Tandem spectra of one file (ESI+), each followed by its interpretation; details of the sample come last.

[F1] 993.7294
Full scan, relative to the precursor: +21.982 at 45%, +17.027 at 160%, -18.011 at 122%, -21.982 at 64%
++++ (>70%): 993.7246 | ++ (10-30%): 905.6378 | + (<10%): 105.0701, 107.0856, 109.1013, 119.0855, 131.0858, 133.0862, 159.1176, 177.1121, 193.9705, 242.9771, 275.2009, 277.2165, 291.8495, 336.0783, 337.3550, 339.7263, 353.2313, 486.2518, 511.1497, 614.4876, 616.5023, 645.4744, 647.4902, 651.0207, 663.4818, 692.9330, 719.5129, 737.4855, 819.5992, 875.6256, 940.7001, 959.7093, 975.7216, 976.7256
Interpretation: By mass alone: 119.0855 C9H11+, 109.1013 C8H13+, 105.0701 C8H9+. No confident formula. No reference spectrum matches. RT 3.9 min. CE 35.

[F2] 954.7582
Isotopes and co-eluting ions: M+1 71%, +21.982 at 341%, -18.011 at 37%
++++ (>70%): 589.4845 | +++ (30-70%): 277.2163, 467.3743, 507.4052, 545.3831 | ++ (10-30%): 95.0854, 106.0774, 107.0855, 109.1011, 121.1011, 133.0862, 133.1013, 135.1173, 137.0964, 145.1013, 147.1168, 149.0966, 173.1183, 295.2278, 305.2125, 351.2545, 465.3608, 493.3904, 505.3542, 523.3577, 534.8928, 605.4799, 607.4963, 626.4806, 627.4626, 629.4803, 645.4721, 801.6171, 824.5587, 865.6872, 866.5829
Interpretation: By mass alone: 149.0966 C10H13O+, 147.1168 C11H15+, 145.1013 C11H13+, 137.0964 C9H13O+, 109.1011 C8H13+, 107.0855 C8H11+, 95.0854 C7H11+. No confident formula. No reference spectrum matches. RT 4.7 min. CE 35.

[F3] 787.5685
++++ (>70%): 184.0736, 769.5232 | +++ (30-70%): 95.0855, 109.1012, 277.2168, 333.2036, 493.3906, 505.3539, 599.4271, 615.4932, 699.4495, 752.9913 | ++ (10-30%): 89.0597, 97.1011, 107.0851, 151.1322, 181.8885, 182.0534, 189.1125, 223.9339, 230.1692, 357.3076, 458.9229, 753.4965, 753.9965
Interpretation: By mass alone: 109.1012 C8H13+, 107.0851 C8H11+, 97.1011 C7H13+, 95.0855 C7H11+, 89.0597 C4H9O2+. Possible markers: 89.0597 (polyethylene glycol unit). No confident formula. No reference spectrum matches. The spectrum may be mixed. RT 3.9 min. CE 35.

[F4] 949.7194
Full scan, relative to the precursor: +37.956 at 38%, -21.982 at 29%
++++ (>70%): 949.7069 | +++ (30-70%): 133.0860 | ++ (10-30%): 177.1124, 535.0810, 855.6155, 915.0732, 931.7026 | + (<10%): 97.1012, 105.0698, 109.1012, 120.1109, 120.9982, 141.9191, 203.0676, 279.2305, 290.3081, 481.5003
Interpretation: By mass alone: 109.1012 C8H13+, 105.0698 C8H9+, 97.1012 C7H13+. No confident formula. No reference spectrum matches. RT 3.9 min. CE 35.

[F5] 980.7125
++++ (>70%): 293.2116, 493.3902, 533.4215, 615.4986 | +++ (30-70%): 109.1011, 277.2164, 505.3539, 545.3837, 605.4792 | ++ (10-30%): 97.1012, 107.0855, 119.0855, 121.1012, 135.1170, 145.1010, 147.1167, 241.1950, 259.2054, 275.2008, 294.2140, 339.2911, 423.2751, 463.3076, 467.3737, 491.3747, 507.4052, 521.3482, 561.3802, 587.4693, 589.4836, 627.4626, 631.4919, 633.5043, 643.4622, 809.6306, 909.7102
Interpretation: By mass alone: 147.1167 C11H15+, 145.1010 C11H13+, 119.0855 C9H11+, 109.1011 C8H13+, 107.0855 C8H11+, 97.1012 C7H13+. No confident formula. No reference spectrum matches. RT 5.2 min. CE 35.

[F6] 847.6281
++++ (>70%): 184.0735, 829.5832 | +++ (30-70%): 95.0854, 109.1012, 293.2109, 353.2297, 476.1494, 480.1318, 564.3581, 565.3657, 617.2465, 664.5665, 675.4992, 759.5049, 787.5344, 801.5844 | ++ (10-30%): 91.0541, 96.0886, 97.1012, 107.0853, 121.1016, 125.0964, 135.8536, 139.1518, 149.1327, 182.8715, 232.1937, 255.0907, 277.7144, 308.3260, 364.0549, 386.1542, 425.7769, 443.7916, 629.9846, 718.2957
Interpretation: Neutral losses: C2H6O to 801.5844. By mass alone: 149.1327 C11H17+, 125.0964 C8H13O+, 109.1012 C8H13+, 107.0853 C8H11+, 97.1012 C7H13+, 95.0854 C7H11+, 91.0541 C7H7+. Possible markers: 91.0541 (benzyl or tropylium). No confident formula. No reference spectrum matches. The spectrum may be mixed. RT 3.9 min. CE 35.

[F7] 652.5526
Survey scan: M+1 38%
++++ (>70%): 89.0597, 311.2587 [C19H35O3+], 571.4731 [C37H63O4+ loss of C2H11NO2], 589.4814 [C37H65O5+ loss of C2H9NO] | +++ (30-70%): 133.0858, 177.1122, 261.2218 [C18H29O+], 335.2587 [C21H35O3+] | ++ (10-30%): 81.0701 [C6H9+], 87.0441 [C4H7O2+], 100.1195, 109.1014 [C8H13+], 111.1170 [C8H15+], 117.1566, 121.1013, 135.1167, 160.0179, 168.1743 [C11H22N+], 226.0405, 243.2105 [C18H27+], 513.2304, 598.2238
Interpretation: Tentative composition C39H74NO6+. RT 4.5 min. CE 35.

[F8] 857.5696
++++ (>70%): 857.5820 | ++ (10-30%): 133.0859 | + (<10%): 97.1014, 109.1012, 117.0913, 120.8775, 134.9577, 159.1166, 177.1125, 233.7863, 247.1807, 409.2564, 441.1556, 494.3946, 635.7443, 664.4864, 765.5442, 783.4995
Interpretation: By mass alone: 159.1166 C12H15+, 117.0913 C6H13O2+, 109.1012 C8H13+, 97.1014 C7H13+. No confident formula. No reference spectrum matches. RT 3.9 min. CE 35.

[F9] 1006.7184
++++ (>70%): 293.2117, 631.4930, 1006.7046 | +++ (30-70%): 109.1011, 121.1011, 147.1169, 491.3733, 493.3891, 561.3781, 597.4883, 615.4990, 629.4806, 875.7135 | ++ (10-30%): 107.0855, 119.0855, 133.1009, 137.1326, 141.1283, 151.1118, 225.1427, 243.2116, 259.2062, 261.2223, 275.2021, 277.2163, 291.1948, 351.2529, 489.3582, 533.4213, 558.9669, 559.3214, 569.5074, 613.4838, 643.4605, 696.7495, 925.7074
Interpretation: By mass alone: 151.1118 C10H15O+, 147.1169 C11H15+, 137.1326 C10H17+, 119.0855 C9H11+, 109.1011 C8H13+, 107.0855 C8H11+. No confident formula. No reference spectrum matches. The spectrum may be mixed. RT 5.1 min. CE 35.

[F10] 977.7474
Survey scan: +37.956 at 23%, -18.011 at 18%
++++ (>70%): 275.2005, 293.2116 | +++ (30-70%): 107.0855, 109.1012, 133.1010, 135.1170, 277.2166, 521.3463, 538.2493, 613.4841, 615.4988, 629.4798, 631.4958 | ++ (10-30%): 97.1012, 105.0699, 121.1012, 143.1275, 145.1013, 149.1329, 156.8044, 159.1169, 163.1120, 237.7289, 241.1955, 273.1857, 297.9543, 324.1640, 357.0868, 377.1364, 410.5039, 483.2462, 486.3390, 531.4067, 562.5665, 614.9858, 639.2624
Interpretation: By mass alone: 163.1120 C11H15O+, 159.1169 C12H15+, 149.1329 C11H17+, 145.1013 C11H13+, 109.1012 C8H13+, 107.0855 C8H11+, 105.0699 C8H9+, 97.1012 C7H13+. No confident formula. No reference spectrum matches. RT 4.3 min. CE 35.

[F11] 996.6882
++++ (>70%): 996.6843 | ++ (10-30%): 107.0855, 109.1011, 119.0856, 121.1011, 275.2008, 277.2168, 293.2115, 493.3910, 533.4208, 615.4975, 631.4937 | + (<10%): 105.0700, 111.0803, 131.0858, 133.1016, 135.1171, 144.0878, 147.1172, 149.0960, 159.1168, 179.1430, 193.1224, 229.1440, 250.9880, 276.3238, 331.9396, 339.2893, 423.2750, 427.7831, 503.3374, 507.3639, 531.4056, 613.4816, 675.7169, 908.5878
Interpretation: By mass alone: 159.1168 C12H15+, 149.0960 C10H13O+, 147.1172 C11H15+, 131.0858 C10H11+, 119.0856 C9H11+, 111.0803 C7H11O+, 109.1011 C8H13+, 107.0855 C8H11+, 105.0700 C8H9+. No confident formula. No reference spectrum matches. RT 4.0 min. CE 35.

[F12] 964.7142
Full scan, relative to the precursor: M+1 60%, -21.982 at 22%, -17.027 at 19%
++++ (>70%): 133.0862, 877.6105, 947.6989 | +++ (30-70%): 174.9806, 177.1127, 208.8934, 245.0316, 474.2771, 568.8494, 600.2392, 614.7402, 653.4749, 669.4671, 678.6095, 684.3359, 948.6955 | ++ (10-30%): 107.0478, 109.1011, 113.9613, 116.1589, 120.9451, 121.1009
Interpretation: By mass alone: 109.1011 C8H13+. No confident formula. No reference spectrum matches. RT 4.7 min. CE 35.

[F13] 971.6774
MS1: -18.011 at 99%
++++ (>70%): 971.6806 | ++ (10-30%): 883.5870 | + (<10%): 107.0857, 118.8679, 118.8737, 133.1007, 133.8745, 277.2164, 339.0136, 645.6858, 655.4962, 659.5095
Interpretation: By mass alone: 107.0857 C8H11+. No confident formula. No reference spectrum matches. RT 5.0 min. CE 35.

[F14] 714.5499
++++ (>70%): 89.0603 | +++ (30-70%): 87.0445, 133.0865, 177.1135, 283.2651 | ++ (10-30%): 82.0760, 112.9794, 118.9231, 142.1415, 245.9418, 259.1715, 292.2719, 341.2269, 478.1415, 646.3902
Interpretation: By mass alone: 89.0603 C4H9O2+, 87.0445 C4H7O2+. Possible markers: 89.0603 (polyethylene glycol unit). No confident formula. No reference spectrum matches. RT 4.7 min. CE 35.

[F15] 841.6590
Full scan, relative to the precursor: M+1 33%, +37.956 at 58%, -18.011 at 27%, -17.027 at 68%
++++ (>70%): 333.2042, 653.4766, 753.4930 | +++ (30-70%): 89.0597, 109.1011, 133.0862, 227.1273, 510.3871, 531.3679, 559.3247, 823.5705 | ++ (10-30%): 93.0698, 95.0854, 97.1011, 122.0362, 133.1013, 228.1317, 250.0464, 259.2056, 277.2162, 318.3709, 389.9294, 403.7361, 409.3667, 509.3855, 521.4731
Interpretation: By mass alone: 109.1011 C8H13+, 97.1011 C7H13+, 95.0854 C7H11+, 93.0698 C7H9+, 89.0597 C4H9O2+. Possible markers: 89.0597 (polyethylene glycol unit). No confident formula. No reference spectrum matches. RT 4.9 min. CE 35.

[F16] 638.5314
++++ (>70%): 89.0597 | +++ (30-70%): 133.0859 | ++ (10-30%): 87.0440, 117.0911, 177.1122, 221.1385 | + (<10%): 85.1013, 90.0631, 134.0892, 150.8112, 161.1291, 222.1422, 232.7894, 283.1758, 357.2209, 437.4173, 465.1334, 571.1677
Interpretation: By mass alone: 117.0911 C6H13O2+, 89.0597 C4H9O2+, 87.0440 C4H7O2+, 85.1013 C6H13+. Possible markers: 89.0597 (polyethylene glycol unit). No confident formula. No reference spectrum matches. RT 4.3 min. CE 35.

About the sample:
Species: Homo sapiens
MS platform: Obitrap ID-X Tribrid
Clinical group: deceased body donor
Decomposition stage: Fresh
Time: 2-10 days (fresh, pre-placement)
Material: tibial bone
Method: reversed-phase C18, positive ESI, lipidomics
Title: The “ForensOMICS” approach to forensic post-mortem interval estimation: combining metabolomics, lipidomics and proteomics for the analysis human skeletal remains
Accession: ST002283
